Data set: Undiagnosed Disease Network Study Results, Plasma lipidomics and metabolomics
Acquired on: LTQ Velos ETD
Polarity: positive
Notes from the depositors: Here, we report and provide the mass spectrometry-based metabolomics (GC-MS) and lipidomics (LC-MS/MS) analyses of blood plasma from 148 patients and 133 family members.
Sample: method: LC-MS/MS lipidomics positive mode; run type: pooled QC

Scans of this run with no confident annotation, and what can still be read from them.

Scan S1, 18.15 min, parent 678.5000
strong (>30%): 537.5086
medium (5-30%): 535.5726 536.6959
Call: Likely inorganic or metal-containing ion.

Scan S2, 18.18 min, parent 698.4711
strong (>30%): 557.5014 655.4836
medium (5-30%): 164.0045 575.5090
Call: The ion is C36H70NNaO8P+. A better scan would help confirm this. Some main peaks are unassigned, so the spectrum may be mixed.

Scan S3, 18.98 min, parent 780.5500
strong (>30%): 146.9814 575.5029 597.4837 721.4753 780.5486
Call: Ion C42H80NNaO8P+, likely [M+Na]+ of C42H80NO8P; structure open.
Peak formulas, by exact mass: 146.9814: C2H5NaO4P+; 575.5029: C37H67O4+; 721.4753: C39H71NaO8P+ loss of C3H9N; 780.5486: precursor

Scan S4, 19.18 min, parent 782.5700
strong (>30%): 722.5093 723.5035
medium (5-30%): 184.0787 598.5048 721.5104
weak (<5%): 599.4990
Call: Tentatively the lipid PC 36:4 (C44H80NO8P, [M+H]+). A better scan would help confirm this.
Peak formulas, by exact mass: 722.5093: C41H73NO7P+ loss of C3H8O

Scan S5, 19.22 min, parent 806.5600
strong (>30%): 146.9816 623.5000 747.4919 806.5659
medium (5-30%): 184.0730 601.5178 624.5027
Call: Tentative composition C44H82NNaO8P+.
Peak formulas, by exact mass: 146.9816: C2H5NaO4P+; 601.5178: C39H69O4+; 747.4919: C41H73NaO8P+ loss of C3H9N; 806.5659: precursor

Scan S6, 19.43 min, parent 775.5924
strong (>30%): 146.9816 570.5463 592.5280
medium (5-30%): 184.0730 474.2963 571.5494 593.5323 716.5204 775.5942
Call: Tentative composition C42H84N2O8P+. A better scan would help confirm this.
Peak formulas, by exact mass: 184.0730: C5H15NO4P+; 474.2963: C24H45NO6P+; 592.5280: C37H70NO4+ loss of C5H14NO4P; 716.5204: C39H75NO8P+ loss of C3H9N; 775.5942: precursor

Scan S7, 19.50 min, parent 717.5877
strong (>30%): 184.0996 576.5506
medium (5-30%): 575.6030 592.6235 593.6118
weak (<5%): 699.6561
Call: Tentative composition C40H82N2O6P+.
Peak formulas, by exact mass: 184.0996: C12H12N2+•

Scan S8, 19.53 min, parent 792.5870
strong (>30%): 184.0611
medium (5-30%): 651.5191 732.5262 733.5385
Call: Tentative composition C46H83NO7P+.

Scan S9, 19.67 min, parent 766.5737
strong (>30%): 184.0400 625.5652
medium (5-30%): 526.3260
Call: The ion is C44H81NO7P+. A better scan would help confirm this.

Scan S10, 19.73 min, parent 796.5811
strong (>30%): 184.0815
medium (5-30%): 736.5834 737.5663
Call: Tentative composition C45H83NO8P+. A better scan would help confirm this.

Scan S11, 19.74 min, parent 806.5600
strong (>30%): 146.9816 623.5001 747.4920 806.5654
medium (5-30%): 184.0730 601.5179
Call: Probably PC 36:3, C44H82NO8P, as [M+Na]+.
Peak formulas, by exact mass: 146.9816: C2H5NaO4P+; 601.5179: C39H69O4+; 747.4920: C41H73NaO8P+ loss of C3H9N; 806.5654: precursor

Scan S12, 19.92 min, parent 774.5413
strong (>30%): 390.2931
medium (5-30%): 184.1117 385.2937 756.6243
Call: Tentative composition C45H77NO7P+. A better scan would help confirm this.

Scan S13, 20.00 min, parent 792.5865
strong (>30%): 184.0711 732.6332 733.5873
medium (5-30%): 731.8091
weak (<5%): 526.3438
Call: Tentative composition C46H83NO7P+. A better scan would help confirm this. Some main peaks are unassigned, so the spectrum may be mixed.

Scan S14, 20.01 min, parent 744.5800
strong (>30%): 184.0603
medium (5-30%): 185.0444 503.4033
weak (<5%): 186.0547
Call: Tentatively the lipid PC O-34:3 (C42H80NO7P, [M+H]+). The selected precursor is its M+2 isotope peak.

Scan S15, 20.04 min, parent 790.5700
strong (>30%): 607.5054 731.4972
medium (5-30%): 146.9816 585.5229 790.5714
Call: Ion C44H82NNaO7P+, likely [M+Na]+ of C44H82NO7P; structure open.
Peak formulas, by exact mass: 146.9816: C2H5NaO4P+; 585.5229: C39H69O3+; 731.4972: C41H73NaO7P+ loss of C3H9N; 790.5714: precursor

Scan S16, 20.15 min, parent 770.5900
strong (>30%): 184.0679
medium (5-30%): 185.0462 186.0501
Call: Tentative composition C47H80NO7+. A better scan would help confirm this. Some main peaks are unassigned, so the spectrum may be mixed.

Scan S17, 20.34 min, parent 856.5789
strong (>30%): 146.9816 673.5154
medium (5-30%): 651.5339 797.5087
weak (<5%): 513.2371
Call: Tentatively the lipid PC 40:6 (C48H84NO8P, [M+Na]+).
Peak formulas, by exact mass: 146.9816: C2H5NaO4P+; 513.2371: C27H39NaO6P+; 651.5339: C43H71O4+; 797.5087: C45H75NaO8P+ loss of C3H9N

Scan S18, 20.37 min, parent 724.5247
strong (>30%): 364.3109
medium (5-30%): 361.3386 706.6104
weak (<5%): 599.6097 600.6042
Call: Tentative composition C41H75NO7P+. A better scan would help confirm this.

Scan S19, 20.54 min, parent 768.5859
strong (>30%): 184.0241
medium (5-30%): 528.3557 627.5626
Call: Tentative composition C44H83NO7P+. A better scan would help confirm this.

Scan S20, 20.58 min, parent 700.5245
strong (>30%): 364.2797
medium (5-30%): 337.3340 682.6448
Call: Tentative composition C39H75NO7P+. A better scan would help confirm this.

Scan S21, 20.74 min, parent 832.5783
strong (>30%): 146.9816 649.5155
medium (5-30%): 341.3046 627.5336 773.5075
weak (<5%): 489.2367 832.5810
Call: Tentatively the lipid PC 38:4 (C46H84NO8P, [M+Na]+).
Peak formulas, by exact mass: 146.9816: C2H5NaO4P+; 341.3046: C21H41O3+; 489.2367: C25H39NaO6P+; 627.5336: C41H71O4+; 773.5075: C43H75NaO8P+ loss of C3H9N; 832.5810: precursor

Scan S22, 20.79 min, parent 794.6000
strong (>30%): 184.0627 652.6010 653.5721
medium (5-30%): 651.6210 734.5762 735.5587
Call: Tentative composition C46H85NO7P+. A better scan would help confirm this.
Peak formulas, by exact mass: 652.6010: C44H78NO2+ loss of C2H7O5P
